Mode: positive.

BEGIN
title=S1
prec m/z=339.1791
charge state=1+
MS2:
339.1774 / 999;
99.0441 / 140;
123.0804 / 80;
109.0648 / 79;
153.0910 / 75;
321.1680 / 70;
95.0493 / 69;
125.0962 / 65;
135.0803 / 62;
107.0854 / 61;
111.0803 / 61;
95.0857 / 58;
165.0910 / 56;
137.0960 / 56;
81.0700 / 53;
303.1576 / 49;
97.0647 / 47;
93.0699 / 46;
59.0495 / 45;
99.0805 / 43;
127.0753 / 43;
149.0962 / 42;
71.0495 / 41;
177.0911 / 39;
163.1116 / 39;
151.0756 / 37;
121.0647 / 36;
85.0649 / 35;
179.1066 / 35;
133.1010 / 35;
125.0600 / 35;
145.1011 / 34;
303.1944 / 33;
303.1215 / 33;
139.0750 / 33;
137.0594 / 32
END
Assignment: Mass differences fit H2O to 321.1680, 2 H2O to 303.1576. Formula candidates: C18H27O6+ (95% of fragment height); C16H28NaO6+ (100% of fragment height). Under C18H27O6+: fragment formulas: 303.1576 C18H23O4+, 179.1066 C11H15O2+, 177.0911 C11H13O2+, 165.0910 C10H13O2+, 163.1116 C11H15O+, 153.0910 C9H13O2+, 151.0756 C9H11O2+, 149.0962 C10H13O+, 145.1011 C11H13+, 139.0750 C8H11O2+, 137.0960 C9H13O+, 137.0594 C8H9O2+, 135.0803 C9H11O+, 133.1010 C10H13+, 127.0753 C7H11O2+, 125.0962 C8H13O+, 125.0600 C7H9O2+, 123.0804 C8H11O+, 121.0647 C8H9O+, 111.0803 C7H11O+, 109.0648 C7H9O+, 107.0854 C8H11+, 99.0805 C6H11O+, 99.0441 C5H7O2+, 97.0647 C6H9O+, 95.0857 C7H11+, 95.0493 C6H7O+, 93.0699 C7H9+, 85.0649 C5H9O+, 81.0700 C6H9+, 71.0495 C4H7O+, 59.0495 C3H7O+. Retention time: 2.4 min.

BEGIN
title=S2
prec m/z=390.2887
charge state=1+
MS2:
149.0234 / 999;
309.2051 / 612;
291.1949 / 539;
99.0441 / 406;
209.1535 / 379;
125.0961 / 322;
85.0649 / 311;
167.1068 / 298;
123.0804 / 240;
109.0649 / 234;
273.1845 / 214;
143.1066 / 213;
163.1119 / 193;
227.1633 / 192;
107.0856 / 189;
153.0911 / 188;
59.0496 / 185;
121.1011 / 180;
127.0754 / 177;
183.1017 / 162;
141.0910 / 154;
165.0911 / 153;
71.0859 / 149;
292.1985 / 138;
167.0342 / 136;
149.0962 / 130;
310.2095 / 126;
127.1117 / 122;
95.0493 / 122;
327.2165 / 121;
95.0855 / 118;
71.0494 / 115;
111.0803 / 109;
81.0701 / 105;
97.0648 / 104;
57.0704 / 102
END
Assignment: Small ions: 163.1119 C11H15O+, 149.0962 C10H13O+, 125.0961 C8H13O+, 121.1011 C9H13+, 109.0649 C7H9O+, 107.0856 C8H11+, 99.0441 C5H7O2+, 95.0855 C7H11+, 95.0493 C6H7O+, 85.0649 C5H9O+, 81.0701 C6H9+, 71.0859 C5H11+, 71.0494 C4H7O+, 59.0496 C3H7O+, 57.0704 C4H9+. Retention time: 2.4 min.

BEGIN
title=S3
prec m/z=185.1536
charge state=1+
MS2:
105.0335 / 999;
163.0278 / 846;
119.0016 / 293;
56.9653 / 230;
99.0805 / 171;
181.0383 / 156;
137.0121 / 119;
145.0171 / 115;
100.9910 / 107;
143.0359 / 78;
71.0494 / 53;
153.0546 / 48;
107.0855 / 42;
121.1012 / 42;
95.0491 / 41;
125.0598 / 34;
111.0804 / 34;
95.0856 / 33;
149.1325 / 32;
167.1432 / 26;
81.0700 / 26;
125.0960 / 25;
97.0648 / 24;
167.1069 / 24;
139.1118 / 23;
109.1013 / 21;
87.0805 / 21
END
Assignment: Likely formula C11H20O2 ([M+H]+, ion C11H21O2+). Some main peaks are unassigned, so the spectrum may be mixed. Retention time: 2.4 min.

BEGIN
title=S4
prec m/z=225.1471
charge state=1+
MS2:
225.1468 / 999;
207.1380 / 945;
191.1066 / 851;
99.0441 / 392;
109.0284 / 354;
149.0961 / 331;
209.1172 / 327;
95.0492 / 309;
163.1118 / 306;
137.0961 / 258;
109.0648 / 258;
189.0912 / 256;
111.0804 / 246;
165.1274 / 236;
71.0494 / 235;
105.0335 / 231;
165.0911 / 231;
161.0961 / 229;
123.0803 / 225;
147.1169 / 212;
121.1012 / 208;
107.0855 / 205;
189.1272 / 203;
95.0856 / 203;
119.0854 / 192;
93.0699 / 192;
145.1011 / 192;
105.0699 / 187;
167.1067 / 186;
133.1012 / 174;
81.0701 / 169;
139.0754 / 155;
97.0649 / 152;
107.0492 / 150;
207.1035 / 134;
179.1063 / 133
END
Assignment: Mass differences fit 2 H2O to 189.1272, C2H6O to 179.1063. Small ions: 147.1169 C11H15+, 137.0961 C9H13O+, 133.1012 C10H13+, 121.1012 C9H13+, 119.0854 C9H11+, 109.0284 C6H5O2+, 107.0855 C8H11+, 107.0492 C7H7O+, 105.0699 C8H9+, 99.0441 C5H7O2+, 97.0649 C6H9O+, 95.0856 C7H11+, 95.0492 C6H7O+, 93.0699 C7H9+, 81.0701 C6H9+, 71.0494 C4H7O+. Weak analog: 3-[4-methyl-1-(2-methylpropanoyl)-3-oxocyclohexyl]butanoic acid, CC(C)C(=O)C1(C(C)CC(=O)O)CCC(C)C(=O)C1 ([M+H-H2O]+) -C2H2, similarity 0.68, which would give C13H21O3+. Retention time: 2.4 min.

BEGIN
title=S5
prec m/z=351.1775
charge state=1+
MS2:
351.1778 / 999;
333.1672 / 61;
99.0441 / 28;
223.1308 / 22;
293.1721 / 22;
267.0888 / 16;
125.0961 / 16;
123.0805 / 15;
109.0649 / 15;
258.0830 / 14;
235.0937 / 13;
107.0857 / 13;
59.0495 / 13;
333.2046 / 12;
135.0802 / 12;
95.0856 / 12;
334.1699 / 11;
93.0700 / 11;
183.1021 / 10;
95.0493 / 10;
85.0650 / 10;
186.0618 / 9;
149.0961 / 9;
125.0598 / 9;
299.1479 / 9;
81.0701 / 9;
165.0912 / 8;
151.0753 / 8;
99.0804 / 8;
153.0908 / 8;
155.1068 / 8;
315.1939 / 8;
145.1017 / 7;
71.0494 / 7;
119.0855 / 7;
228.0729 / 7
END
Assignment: Ion formula probably C17H28NaO6+. Retention time: 2.4 min.
Peak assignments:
351.1778: C17H28NaO6+ precursor
333.1672: C17H26NaO5+
293.1721: C15H26NaO4+
235.0937: C11H16NaO4+
223.1308: C11H20NaO3+
183.1021: C10H15O3+
165.0912: C10H13O2+
155.1068: C9H15O2+
153.0908: C9H13O2+
151.0753: C9H11O2+
149.0961: C10H13O+
145.1017: C11H13+
135.0802: C9H11O+
125.0961: C8H13O+
125.0598: C7H9O2+
123.0805: C8H11O+
119.0855: C9H11+
109.0649: C7H9O+
107.0857: C8H11+
99.0804: C6H11O+
99.0441: C5H7O2+
95.0856: C7H11+
95.0493: C6H7O+
93.0700: C7H9+
85.0650: C5H9O+
81.0701: C6H9+
71.0494: C4H7O+
59.0495: C3H7O+

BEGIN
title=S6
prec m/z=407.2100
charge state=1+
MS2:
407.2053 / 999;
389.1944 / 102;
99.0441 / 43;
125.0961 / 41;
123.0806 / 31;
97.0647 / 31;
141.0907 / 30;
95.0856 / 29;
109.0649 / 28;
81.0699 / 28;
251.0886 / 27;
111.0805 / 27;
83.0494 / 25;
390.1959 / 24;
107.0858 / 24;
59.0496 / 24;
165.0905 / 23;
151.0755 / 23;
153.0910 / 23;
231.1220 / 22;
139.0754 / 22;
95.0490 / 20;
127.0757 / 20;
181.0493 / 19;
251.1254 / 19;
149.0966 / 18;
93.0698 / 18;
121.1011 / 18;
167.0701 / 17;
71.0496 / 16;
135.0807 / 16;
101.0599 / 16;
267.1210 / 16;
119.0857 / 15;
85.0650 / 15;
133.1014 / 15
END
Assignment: Small ions: 149.0966 C10H13O+, 135.0807 C9H11O+, 133.1014 C10H13+, 127.0757 C7H11O2+, 123.0806 C8H11O+, 121.1011 C9H13+, 119.0857 C9H11+, 111.0805 C7H11O+, 109.0649 C7H9O+, 107.0858 C8H11+, 101.0599 C5H9O2+, 99.0441 C5H7O2+, 95.0856 C7H11+, 93.0698 C7H9+, 85.0650 C5H9O+, 83.0494 C5H7O+, 81.0699 C6H9+, 71.0496 C4H7O+, 59.0496 C3H7O+. Retention time: 2.4 min.

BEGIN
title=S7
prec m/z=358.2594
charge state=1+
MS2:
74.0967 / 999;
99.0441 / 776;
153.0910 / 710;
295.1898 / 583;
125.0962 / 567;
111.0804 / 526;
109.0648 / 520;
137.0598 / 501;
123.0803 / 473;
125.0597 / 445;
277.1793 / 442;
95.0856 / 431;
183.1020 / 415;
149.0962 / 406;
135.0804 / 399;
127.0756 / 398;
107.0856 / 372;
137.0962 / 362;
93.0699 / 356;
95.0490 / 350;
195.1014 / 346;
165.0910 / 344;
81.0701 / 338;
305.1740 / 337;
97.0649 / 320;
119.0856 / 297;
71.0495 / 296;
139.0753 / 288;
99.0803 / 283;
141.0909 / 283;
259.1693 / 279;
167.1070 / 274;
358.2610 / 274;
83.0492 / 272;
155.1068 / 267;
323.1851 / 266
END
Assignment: Ion formula probably C19H36NO5+. Retention time: 2.4 min.
Peak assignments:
358.2610: C19H36NO5+ precursor
295.1898: C17H27O4+
277.1793: C17H25O3+
259.1693: C17H23O2+
195.1014: C11H15O3+
183.1020: C10H15O3+
167.1070: C10H15O2+
165.0910: C10H13O2+
155.1068: C9H15O2+
153.0910: C9H13O2+
149.0962: C10H13O+
141.0909: C8H13O2+
139.0753: C8H11O2+
137.0962: C9H13O+
137.0598: C8H9O2+
135.0804: C9H11O+
127.0756: C7H11O2+
125.0962: C8H13O+
125.0597: C7H9O2+
123.0803: C8H11O+
119.0856: C9H11+
111.0804: C7H11O+
109.0648: C7H9O+
107.0856: C8H11+
99.0803: C6H11O+
99.0441: C5H7O2+
97.0649: C6H9O+
95.0856: C7H11+
95.0490: C6H7O+
93.0699: C7H9+
83.0492: C5H7O+
81.0701: C6H9+
71.0495: C4H7O+

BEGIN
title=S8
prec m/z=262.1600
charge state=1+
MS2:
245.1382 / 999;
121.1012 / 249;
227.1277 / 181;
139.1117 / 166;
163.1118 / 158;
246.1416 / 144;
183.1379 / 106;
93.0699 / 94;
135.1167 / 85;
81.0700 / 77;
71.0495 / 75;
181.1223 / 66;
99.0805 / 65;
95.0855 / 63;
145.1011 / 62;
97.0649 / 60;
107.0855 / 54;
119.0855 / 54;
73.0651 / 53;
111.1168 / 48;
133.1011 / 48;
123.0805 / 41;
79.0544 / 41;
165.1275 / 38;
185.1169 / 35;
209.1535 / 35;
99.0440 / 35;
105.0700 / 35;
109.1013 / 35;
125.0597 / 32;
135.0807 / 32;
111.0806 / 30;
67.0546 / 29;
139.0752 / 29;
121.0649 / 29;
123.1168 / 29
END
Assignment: Small ions: 99.0805 C6H11O+, 97.0649 C6H9O+, 95.0855 C7H11+, 81.0700 C6H9+, 73.0651 C4H9O+, 71.0495 C4H7O+. Retention time: 2.4 min.

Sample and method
Source: Homo sapiens
Acquired on: Q Exactive
Time: day 1
Extract: ethanol-water (9:1)
Method: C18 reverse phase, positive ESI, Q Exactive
Material: arm skin swab
MassIVE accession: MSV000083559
